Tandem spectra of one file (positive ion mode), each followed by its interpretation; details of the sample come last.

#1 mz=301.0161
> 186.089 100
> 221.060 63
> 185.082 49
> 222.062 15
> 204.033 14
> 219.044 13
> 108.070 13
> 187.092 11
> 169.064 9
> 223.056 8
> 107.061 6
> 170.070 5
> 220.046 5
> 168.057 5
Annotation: Losses from the precursor: SO3 to 221.060. Elutes at 53 s.

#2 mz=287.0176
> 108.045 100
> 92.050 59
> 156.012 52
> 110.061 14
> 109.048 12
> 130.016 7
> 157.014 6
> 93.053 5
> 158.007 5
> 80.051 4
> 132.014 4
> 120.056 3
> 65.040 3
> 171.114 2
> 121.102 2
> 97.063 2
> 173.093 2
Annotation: Tentatively Sulfachloropyridazine, Nc1ccc(S(=O)(=O)Nc2ccc(Cl)nn2)cc1 (C10H9ClN4O2S, [M+H]+). The selected precursor is its M+2 isotope peak. Estimated probability 0.57. Elutes at 177 s.

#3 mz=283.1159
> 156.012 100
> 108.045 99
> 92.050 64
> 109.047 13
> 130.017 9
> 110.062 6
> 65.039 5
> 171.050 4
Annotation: Small ions: 92.050 C6H6N+, 65.039 C5H5+. Elutes at 178 s.

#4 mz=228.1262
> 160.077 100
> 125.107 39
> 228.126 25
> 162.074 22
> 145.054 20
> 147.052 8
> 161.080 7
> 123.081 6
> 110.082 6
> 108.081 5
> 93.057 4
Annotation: Ranked ion formulas (unconfirmed): C11H19ClN3+ (62% of fragment height). Small ions: 125.107 C7H13N2+. Elutes at 240 s.

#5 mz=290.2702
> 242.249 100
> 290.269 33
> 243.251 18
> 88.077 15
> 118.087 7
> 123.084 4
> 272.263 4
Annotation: Best ion formula, uncertain: C16H36NO3+. Estimated probability 0.50. Elutes at 252 s.
Structure candidates for C16H36NO3 [M]+, most likely first: dodecyl-hydroxy-bis(2-hydroxyethyl)azanium, CCCCCCCCCCCC[N+](O)(CCO)CCO (43%); other (57%)
Peak assignments: 88.077 C4H10NO+; 118.087 C5H12NO2+ loss of C11H24O; 242.249 C15H32NO+ loss of CH4O2; 290.269 precursor

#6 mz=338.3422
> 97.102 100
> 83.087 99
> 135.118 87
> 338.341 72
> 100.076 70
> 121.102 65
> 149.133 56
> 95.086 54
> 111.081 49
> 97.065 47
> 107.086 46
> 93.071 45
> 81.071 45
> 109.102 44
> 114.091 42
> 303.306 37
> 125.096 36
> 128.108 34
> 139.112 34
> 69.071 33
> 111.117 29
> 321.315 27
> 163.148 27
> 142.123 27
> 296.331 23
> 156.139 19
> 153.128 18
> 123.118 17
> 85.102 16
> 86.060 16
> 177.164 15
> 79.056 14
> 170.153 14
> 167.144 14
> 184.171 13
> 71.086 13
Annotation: C22H44NO+; most likely C22H43NO as [M+H]+. No structure assigned. Estimated probability 0.97. Elutes at 413 s.
Peak assignments: 69.071 C5H9+; 71.086 C5H11+; 81.071 C6H9+; 83.087 C6H11+; 85.102 C6H13+; 86.060 C4H8NO+; 93.071 C7H9+; 95.086 C7H11+; 97.065 C6H9O+; 97.102 C7H13+; 100.076 C5H10NO+; 107.086 C8H11+; 109.102 C8H13+; 111.081 C7H11O+; 111.117 C8H15+; 114.091 C6H12NO+; 121.102 C9H13+; 123.118 C9H15+; 125.096 C8H13O+; 128.108 C7H14NO+; 135.118 C10H15+; 139.112 C9H15O+ loss of C13H29N; 142.123 C8H16NO+ loss of C14H28; 149.133 C11H17+ loss of C11H27NO; 153.128 C10H17O+ loss of C12H27N; 156.139 C9H18NO+ loss of C13H26; 163.148 C12H19+ loss of C10H25NO; 167.144 C11H19O+ loss of C11H25N; 177.164 C13H21+ loss of C9H23NO; 184.171 C11H22NO+ loss of C11H22; 296.331 C20H42N+ loss of C2H2O; 303.306 C22H39+ loss of H2O + NH3; 321.315 C22H41O+ loss of NH3; 338.341 precursor

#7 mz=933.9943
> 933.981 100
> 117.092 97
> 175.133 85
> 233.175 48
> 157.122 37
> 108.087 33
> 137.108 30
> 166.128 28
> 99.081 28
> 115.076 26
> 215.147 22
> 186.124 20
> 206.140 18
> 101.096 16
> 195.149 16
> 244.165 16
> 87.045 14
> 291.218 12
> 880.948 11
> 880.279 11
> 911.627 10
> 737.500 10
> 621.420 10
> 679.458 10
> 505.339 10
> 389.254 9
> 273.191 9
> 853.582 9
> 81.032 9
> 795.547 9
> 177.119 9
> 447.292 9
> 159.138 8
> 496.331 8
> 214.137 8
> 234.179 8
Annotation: Small ions: 137.108 C8H13N2+, 117.092 C6H13O2+, 101.096 C6H13O+, 99.081 C6H11O+, 87.045 C4H7O2+. Elutes at 430 s.

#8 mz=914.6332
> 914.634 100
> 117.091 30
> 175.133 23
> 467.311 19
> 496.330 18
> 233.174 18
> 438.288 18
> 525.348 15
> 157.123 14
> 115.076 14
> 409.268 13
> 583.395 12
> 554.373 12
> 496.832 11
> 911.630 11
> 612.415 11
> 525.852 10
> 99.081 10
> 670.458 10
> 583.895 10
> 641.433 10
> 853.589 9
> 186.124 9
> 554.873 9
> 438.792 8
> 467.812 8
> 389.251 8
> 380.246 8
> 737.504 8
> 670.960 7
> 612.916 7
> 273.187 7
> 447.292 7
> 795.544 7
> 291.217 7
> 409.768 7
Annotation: Small ions: 117.091 C6H13O2+, 115.076 C6H11O2+, 99.081 C6H11O+. Elutes at 452 s.

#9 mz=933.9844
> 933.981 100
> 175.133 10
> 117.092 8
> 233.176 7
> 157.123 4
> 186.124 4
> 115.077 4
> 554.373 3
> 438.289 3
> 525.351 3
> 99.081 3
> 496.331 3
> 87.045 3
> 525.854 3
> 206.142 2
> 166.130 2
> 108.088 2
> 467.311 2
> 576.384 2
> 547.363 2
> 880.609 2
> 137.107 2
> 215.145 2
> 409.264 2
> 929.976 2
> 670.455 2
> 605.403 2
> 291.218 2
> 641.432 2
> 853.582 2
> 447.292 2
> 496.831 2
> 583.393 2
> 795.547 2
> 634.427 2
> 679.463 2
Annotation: Small ions: 137.107 C8H13N2+, 117.092 C6H13O2+, 99.081 C6H11O+, 87.045 C4H7O2+. Elutes at 465 s.

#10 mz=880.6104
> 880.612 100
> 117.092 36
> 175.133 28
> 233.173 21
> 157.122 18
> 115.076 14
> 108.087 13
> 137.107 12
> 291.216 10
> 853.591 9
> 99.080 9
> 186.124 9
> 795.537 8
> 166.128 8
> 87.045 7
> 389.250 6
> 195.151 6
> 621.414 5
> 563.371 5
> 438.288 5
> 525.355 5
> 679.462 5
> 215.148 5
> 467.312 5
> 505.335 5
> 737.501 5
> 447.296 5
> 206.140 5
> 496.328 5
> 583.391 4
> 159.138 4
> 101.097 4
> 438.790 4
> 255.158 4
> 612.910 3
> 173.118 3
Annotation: Small ions: 173.118 C9H17O3+, 137.107 C8H13N2+, 117.092 C6H13O2+, 115.076 C6H11O2+, 101.097 C6H13O+, 87.045 C4H7O2+. Elutes at 466 s.

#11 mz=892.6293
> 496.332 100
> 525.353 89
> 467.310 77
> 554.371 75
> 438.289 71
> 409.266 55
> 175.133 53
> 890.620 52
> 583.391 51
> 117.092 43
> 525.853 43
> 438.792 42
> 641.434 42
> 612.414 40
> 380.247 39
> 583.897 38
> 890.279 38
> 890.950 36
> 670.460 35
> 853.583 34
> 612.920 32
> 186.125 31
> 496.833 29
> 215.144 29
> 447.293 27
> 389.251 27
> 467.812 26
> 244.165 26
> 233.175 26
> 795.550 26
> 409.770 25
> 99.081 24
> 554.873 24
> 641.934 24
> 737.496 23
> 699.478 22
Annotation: Small ions: 117.092 C6H13O2+, 99.081 C6H11O+. Elutes at 505 s.

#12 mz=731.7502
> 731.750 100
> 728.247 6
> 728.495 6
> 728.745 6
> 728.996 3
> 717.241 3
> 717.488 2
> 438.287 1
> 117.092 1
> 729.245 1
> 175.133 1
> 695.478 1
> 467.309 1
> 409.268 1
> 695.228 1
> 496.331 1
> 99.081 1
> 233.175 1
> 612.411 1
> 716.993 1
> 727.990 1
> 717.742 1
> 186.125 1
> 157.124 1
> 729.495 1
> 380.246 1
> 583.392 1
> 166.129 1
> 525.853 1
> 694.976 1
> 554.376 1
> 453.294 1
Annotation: Small ions: 117.092 C6H13O2+, 99.081 C6H11O+. Elutes at 547 s.

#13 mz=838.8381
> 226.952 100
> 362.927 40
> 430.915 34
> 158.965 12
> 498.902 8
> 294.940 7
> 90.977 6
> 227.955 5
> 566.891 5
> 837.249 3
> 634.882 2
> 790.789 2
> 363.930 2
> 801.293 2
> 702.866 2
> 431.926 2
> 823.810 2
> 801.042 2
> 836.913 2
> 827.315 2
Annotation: Likely salt cluster ion: C12H8O20F6Na11+. Estimated probability 0.89. Elutes at 556 s.

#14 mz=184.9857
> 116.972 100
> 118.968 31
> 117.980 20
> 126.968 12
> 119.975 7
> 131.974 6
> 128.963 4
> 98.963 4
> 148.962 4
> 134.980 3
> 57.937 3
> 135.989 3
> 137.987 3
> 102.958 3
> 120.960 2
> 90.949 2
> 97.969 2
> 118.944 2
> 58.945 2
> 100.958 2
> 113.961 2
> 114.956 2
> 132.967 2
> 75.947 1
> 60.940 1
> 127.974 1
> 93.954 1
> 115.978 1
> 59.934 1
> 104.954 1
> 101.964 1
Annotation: Likely inorganic or metal-containing ion. Estimated probability 0.80. Elutes at 562 s.

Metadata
Mass spectrometer: impact HD
Study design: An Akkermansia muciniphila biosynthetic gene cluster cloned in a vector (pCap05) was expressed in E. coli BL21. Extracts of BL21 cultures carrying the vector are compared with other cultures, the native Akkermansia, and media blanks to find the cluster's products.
Sample metadata: run type: blank
Dataset: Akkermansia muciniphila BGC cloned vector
